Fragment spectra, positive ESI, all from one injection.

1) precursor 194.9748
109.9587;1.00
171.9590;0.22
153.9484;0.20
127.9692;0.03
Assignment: Reads as inorganic or metal-containing ion. RT 35 s.

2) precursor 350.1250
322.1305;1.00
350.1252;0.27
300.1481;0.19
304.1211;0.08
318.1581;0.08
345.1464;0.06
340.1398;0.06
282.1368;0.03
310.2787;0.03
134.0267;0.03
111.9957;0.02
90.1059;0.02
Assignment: Reads as metal adduct ion. RT 446 s.

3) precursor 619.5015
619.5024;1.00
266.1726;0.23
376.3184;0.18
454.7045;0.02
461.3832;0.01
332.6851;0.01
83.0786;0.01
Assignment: Ion formula probably C35H68N2NaO5+. Another ion of the same compound would help confirm this. RT 675 s.
Peak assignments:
266.1726 = C13H25NNaO3+
376.3184 = C22H43NNaO2+
619.5024 = C35H68N2NaO5+ precursor

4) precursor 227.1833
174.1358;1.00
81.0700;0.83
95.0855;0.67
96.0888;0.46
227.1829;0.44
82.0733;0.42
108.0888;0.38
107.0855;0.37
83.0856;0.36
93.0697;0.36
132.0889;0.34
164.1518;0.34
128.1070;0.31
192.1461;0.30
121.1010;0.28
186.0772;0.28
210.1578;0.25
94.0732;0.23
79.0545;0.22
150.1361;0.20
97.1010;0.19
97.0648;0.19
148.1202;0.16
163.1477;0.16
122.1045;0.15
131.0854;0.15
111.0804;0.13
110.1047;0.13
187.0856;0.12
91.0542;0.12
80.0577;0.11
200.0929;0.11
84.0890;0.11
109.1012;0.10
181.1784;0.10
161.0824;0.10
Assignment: The ion is C13H24NO2+. The selected precursor is its M+1 isotope peak. RT 688 s.

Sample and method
Source given for the study: environmental samples
Mass spectrometer: Q Exactive
Preparation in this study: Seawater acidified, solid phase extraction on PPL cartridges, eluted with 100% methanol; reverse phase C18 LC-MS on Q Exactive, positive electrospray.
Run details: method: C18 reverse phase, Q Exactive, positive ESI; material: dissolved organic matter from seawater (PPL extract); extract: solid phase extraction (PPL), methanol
Dataset: Lab ETNP 2017 and 2018
Keywords: DOM, marine metabolomes
